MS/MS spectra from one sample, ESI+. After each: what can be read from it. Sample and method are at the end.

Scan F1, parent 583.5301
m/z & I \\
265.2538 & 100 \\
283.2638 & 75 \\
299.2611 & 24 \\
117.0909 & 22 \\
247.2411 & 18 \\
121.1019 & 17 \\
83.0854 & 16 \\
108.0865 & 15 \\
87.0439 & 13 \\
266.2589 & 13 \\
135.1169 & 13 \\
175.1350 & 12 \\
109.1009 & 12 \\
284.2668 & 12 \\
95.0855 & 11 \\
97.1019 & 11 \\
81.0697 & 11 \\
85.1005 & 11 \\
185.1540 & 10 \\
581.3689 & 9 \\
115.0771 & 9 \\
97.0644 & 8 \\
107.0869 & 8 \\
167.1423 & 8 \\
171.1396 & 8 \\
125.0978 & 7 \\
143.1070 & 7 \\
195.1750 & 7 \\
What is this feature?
Ion C36H71O5+, likely [M+H]+ of C36H70O5; structure open. Eluted at 9.5 min.

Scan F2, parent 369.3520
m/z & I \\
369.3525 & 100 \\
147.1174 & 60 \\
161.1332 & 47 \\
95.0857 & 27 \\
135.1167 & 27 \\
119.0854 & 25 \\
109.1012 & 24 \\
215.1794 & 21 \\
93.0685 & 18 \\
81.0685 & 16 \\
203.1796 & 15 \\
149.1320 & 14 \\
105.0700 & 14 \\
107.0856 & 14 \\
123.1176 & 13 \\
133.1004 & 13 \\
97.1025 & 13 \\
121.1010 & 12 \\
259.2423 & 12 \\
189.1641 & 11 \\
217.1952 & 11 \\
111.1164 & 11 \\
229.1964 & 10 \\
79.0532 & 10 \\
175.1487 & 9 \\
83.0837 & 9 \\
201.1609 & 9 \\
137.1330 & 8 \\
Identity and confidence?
Tentatively 5-beta-cholestan-3-beta,6-beta-diol, CC(C)CCCC(C)C1CCC2C3CC(O)C4CC(O)CCC4(C)C3CCC12C or a related isomer (C27H48O2, [M+H-2H2O]+). Likely class: Steroids and steroid derivatives. Eluted at 9.5 min.
Ranked candidates: Cholestan-3-One, CC(C)CCCC(C)C1CCC2C3CCC4CC(=O)CCC4(C)C3CCC12C as [M+H-H2O]+: 0.14 | 5-beta-cholestan-3-beta,6-beta-diol, CC(C)CCCC(C)C1CCC2C3CC(O)C4CC(O)CCC4(C)C3CCC12C as [M+H-2H2O]+: 0.05 | CC(C)CCCC(C)C1CCC2C3CCC4CC(O)CC(O)C4(C)C3CCC12C as [M+H-2H2O]+: 0.05 | 5alpha-Hydroxycholesterol, CC(C)CCCC(C)C1CCC2C3CCC4(O)CC(O)CCC4(C)C3CCC12C as [M+H-2H2O]+: 0.03 | 5beta-cholestane-3alpha,7alpha-diol, CC(C)CCCC(C)C1CCC2C3C(O)CC4CC(O)CCC4(C)C3CCC12C as [M+H-2H2O]+: 0.03 | something else: 0.70

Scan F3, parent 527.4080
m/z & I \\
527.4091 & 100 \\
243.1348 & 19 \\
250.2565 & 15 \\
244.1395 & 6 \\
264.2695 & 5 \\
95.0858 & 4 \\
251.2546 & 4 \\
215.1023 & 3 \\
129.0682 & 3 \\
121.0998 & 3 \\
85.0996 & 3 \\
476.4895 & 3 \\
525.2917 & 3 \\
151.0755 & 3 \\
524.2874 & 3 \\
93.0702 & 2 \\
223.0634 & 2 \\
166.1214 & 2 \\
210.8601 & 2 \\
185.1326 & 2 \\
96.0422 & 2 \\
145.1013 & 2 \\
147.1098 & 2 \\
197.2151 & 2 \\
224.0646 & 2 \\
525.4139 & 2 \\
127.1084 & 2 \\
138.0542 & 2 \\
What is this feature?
Small ions: 151.0755 C9H11O2+, 145.1013 C11H13+, 95.0858 C7H11+. No formula scored well. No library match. Eluted at 9.5 min.

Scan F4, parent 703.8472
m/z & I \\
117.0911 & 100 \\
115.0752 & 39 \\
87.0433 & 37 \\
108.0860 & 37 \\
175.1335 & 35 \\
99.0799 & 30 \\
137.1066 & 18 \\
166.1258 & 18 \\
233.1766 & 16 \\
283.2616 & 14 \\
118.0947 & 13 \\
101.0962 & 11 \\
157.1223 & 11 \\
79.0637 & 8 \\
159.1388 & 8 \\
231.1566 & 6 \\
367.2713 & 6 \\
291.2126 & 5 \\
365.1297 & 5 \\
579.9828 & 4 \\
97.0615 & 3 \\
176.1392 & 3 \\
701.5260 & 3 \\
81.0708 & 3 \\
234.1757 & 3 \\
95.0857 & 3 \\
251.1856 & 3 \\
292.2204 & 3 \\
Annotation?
Small ions: 117.0911 C6H13O2+, 115.0752 C6H11O2+, 99.0799 C6H11O+. No formula scored well. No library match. Eluted at 9.6 min.

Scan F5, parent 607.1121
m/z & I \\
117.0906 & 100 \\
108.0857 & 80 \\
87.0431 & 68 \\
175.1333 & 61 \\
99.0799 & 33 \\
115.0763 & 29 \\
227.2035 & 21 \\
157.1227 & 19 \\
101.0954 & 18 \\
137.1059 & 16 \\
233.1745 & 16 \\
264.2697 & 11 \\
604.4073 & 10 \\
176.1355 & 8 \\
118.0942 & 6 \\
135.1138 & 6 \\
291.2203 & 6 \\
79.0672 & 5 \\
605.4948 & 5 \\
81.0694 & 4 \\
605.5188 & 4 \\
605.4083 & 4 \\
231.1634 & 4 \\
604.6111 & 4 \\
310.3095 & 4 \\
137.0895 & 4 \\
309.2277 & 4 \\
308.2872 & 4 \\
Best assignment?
Small ions: 117.0906 C6H13O2+, 99.0799 C6H11O+. No formula scored well. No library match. Eluted at 9.6 min.

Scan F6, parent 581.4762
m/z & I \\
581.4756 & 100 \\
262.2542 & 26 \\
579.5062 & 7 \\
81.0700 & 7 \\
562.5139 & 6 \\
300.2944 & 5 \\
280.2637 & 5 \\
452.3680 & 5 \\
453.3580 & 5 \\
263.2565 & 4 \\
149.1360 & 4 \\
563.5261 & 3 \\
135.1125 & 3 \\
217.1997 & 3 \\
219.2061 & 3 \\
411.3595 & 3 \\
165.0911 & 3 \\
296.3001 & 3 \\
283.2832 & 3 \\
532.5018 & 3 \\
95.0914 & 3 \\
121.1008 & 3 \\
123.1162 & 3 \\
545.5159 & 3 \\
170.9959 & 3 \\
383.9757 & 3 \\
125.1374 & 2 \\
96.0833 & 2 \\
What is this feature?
Small ions: 165.0911 C10H13O2+, 135.1125 C5H15N2O2+, 81.0700 C6H9+. No formula scored well. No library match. Eluted at 9.6 min.

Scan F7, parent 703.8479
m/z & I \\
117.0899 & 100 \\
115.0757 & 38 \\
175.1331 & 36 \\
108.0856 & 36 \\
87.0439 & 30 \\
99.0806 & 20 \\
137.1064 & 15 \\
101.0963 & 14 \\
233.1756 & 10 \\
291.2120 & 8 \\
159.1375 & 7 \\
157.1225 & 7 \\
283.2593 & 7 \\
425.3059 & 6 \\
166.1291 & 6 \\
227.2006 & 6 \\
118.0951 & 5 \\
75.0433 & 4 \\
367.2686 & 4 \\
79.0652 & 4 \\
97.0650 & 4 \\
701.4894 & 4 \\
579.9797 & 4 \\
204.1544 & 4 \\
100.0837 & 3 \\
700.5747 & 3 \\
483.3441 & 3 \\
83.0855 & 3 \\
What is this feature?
Small ions: 101.0963 C6H13O+, 99.0806 C6H11O+, 87.0439 C4H7O2+. No formula scored well. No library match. Eluted at 9.7 min.

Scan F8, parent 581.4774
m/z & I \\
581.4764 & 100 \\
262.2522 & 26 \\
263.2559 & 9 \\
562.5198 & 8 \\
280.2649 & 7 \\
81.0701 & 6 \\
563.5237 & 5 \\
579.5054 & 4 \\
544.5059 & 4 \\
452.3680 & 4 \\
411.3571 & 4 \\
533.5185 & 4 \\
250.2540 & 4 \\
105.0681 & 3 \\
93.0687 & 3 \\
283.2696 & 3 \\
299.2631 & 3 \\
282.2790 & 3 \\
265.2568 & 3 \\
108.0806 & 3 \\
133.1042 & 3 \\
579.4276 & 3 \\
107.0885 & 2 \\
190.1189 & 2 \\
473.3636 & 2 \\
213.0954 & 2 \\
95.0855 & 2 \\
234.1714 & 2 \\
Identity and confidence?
Small ions: 108.0806 C7H10N+, 95.0855 C7H11+, 81.0701 C6H9+. No formula scored well. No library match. Eluted at 9.7 min.

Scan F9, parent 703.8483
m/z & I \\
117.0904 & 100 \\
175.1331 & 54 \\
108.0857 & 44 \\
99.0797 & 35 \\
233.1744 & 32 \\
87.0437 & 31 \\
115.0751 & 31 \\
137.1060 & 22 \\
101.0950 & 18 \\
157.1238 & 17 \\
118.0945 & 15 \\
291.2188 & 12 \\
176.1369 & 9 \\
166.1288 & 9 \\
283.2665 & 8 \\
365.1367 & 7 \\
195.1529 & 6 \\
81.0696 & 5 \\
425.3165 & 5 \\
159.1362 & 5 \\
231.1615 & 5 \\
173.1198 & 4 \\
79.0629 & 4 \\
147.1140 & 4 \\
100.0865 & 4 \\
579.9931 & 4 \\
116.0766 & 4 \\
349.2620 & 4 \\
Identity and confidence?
Small ions: 117.0904 C6H13O2+, 115.0751 C6H11O2+, 87.0437 C4H7O2+. No formula scored well. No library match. Eluted at 9.7 min.

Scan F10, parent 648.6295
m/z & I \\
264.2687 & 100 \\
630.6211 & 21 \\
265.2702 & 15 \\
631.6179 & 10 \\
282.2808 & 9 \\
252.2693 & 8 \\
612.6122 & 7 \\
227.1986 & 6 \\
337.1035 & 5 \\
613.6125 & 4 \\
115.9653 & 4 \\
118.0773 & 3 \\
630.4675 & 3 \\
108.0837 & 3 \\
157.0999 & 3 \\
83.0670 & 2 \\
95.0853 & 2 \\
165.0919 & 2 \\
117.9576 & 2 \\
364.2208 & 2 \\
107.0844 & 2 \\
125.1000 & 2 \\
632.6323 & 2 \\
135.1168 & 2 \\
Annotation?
Tentatively the lipid Cer 42:2;O2 (C42H81NO3, [M+H]+). A better scan would help confirm this. Eluted at 9.7 min.

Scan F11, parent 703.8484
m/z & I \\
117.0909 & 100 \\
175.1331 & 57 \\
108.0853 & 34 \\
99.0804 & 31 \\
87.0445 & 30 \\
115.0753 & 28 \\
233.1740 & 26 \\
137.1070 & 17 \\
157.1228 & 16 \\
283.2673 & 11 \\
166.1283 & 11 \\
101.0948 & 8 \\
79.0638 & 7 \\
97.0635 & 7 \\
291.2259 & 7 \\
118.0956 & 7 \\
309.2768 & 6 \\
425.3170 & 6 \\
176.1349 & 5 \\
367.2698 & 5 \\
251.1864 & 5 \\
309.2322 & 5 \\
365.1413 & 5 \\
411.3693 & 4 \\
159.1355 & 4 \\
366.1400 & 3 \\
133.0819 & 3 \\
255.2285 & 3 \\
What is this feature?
Small ions: 117.0909 C6H13O2+, 115.0753 C6H11O2+, 99.0804 C6H11O+. No formula scored well. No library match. Eluted at 9.7 min.

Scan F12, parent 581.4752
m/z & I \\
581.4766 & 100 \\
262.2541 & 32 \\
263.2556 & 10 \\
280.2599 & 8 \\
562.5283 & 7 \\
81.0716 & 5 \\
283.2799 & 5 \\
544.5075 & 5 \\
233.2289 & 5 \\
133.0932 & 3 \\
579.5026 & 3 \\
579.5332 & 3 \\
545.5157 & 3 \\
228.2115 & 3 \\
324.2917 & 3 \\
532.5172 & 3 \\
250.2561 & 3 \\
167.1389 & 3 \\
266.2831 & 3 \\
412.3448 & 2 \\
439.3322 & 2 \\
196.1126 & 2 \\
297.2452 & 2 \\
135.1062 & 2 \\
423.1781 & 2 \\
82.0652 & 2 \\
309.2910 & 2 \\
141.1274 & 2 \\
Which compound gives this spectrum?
Small ions: 141.1274 C9H17O+, 82.0652 C5H8N+. No formula scored well. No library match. Eluted at 9.7 min.

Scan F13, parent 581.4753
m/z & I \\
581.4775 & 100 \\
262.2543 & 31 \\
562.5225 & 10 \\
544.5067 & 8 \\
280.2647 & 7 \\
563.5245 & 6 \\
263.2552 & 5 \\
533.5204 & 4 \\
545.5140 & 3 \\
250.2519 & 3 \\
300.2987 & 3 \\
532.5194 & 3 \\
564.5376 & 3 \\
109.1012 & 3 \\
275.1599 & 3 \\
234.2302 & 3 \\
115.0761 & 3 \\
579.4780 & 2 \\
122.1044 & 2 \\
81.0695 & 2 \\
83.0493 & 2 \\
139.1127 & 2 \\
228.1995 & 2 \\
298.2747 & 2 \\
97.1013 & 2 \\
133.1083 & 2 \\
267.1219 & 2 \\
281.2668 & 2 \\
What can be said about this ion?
Small ions: 109.1012 C8H13+, 83.0493 C5H7O+, 81.0695 C6H9+. No formula scored well. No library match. Eluted at 9.7 min.

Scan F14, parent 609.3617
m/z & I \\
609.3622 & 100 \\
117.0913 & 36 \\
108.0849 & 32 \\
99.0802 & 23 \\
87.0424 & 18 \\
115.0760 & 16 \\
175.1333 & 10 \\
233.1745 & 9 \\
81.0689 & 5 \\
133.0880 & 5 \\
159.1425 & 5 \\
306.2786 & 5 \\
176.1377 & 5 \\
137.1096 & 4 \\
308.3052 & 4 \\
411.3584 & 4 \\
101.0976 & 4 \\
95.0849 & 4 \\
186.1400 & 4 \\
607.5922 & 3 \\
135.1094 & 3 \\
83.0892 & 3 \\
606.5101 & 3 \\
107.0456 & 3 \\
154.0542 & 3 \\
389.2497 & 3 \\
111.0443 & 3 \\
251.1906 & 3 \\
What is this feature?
Small ions: 117.0913 C6H13O2+, 111.0443 C6H7O2+, 99.0802 C6H11O+. No formula scored well. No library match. Eluted at 9.7 min.

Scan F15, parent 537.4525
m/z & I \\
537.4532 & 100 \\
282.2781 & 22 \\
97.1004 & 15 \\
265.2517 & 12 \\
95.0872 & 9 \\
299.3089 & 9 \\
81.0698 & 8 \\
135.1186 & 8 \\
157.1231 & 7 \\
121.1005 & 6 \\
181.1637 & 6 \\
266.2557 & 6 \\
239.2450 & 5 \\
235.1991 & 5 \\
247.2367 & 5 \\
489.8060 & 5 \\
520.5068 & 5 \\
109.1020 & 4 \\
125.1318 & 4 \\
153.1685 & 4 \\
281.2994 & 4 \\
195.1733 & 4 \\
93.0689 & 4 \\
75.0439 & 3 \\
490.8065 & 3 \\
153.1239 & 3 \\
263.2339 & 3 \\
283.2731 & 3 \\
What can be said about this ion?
Small ions: 125.1318 C9H17+, 121.1005 C9H13+, 81.0698 C6H9+. No formula scored well. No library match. Eluted at 9.7 min.

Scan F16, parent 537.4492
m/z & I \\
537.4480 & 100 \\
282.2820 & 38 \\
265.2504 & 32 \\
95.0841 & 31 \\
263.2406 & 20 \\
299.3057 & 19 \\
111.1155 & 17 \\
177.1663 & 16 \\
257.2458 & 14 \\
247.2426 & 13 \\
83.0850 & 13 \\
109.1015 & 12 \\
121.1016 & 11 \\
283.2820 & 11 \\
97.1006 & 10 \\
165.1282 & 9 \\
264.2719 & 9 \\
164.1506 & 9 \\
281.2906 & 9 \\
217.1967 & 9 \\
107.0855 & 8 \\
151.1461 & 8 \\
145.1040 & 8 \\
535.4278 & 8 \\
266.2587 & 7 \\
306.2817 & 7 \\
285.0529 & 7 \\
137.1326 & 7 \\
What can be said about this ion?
Small ions: 107.0855 C8H11+, 97.1006 C7H13+, 83.0850 C6H11+. No formula scored well. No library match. Eluted at 9.7 min.

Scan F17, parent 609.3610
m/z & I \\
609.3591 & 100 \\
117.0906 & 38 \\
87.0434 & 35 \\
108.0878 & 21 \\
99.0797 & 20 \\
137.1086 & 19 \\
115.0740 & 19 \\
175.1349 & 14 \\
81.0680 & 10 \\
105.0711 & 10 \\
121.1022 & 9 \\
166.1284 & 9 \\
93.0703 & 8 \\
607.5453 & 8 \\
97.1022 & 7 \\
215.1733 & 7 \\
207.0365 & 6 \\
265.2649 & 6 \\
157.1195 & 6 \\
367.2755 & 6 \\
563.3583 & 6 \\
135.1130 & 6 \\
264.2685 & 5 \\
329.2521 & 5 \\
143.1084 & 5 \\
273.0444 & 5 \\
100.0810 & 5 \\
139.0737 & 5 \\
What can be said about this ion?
Small ions: 135.1130 C5H15N2O2+, 117.0906 C6H13O2+, 87.0434 C4H7O2+. No formula scored well. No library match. Eluted at 9.7 min.

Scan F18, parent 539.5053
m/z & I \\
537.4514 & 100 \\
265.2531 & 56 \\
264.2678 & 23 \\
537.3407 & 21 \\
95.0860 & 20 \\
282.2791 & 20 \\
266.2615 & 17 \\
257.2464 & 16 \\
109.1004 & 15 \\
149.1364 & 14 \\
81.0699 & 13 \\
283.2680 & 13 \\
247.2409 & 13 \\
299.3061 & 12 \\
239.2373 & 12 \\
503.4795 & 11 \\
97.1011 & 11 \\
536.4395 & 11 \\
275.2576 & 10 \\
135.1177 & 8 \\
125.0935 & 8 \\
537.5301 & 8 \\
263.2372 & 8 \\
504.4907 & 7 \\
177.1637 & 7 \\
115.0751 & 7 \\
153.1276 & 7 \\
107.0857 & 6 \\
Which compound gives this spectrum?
Composition C34H67O4+; not identified further. Eluted at 9.8 min.

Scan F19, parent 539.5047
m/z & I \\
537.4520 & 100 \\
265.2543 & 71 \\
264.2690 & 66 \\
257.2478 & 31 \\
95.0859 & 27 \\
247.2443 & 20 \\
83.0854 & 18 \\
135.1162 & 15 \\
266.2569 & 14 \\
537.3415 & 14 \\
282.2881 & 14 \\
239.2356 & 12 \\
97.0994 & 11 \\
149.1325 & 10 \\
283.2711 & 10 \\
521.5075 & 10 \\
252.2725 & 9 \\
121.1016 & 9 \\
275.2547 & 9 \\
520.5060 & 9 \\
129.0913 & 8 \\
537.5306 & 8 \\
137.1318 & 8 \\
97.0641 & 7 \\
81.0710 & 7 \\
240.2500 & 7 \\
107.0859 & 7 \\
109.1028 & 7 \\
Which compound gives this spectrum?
Composition C34H67O4+; not identified further. A better scan would help confirm this. Eluted at 9.8 min.

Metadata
Sample origin: Homo sapiens
Mass spectrometer: maXis
Material: stool
Clinical group: vaginal birth
Treatment: antibiotic use within <6 months
Extract: 90% EtOH
Dataset: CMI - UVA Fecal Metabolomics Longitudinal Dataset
